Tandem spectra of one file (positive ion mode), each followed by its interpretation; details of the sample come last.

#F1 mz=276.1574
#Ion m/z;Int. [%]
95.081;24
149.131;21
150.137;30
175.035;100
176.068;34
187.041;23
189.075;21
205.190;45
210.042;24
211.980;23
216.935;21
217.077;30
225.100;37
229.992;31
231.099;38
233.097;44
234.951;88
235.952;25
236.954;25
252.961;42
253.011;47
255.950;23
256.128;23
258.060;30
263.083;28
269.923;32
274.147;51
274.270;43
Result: Losses from the precursor: C2H7N to 231.099. Low-mass fragments fit 149.131 C11H17+. Observed at 286 s.

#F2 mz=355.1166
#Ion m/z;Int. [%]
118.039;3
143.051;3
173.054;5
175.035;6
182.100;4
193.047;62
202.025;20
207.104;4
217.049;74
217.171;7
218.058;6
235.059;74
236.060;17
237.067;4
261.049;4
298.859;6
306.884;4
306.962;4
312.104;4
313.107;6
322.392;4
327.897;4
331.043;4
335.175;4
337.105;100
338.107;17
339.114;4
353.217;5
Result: Losses from the precursor: H2O to 337.105. Likely formula C20H18O6 ([M+H]+, ion C20H19O6+). Observed at 315 s.

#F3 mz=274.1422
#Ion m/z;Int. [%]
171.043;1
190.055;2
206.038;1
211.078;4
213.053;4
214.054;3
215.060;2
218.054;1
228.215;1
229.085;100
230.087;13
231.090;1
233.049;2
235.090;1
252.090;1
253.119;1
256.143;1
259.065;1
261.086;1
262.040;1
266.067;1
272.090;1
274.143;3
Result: Ion formula C16H20NO3+; adduct and structure open. A better scan would help confirm this. Observed at 322 s.

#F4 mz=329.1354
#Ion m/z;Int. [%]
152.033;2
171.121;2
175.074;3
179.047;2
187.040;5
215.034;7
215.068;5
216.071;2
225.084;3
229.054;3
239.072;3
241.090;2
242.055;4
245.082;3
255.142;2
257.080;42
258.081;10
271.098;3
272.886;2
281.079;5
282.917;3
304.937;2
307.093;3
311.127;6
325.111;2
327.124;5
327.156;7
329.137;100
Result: Best ion formula, uncertain: C19H21O5+. A better scan would help confirm this. Observed at 335 s.

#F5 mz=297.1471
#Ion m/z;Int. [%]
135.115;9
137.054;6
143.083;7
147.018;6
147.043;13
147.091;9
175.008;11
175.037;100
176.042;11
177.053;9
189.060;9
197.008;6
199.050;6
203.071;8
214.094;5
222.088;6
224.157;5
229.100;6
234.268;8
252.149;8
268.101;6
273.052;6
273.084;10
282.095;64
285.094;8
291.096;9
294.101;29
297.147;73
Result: Ion formula C19H21O3+; adduct and structure open. A better scan would help confirm this. Observed at 289 s.

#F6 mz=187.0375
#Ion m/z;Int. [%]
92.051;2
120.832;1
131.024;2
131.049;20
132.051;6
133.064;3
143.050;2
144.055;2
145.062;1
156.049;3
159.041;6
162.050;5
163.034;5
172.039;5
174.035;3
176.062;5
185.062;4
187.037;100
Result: Losses from the precursor: CO to 159.041. Best ion formula, uncertain: C11H7O3+. A better scan would help confirm this. Observed at 330 s.

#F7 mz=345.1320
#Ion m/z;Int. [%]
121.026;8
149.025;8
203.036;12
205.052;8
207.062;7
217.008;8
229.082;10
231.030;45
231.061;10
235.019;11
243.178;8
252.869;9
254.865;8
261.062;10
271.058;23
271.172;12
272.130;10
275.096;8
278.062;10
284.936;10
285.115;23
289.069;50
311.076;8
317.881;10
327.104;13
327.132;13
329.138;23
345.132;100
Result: Losses from the precursor: C4H8 to 289.069. Best ion formula, uncertain: C19H21O6+. A better scan would help confirm this. Observed at 309 s.

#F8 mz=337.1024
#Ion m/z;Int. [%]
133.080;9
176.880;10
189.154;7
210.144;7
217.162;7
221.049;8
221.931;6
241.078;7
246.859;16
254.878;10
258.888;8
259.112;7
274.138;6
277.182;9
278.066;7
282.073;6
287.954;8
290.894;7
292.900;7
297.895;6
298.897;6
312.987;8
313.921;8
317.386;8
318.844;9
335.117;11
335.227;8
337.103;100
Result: Best ion formula, uncertain: C18H18NaO5+. Another ion of the same compound would help confirm this. Observed at 311 s.

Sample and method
Organism: Citrus sinensis
Acquired on: maXis 4G
Preparation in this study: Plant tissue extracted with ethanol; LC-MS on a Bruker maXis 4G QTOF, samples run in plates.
Material: Budwood
Hlb disease rating: 3
Strain: Parson Brown
Health: Sick
Genotype: rootstock: Sour Orange
Data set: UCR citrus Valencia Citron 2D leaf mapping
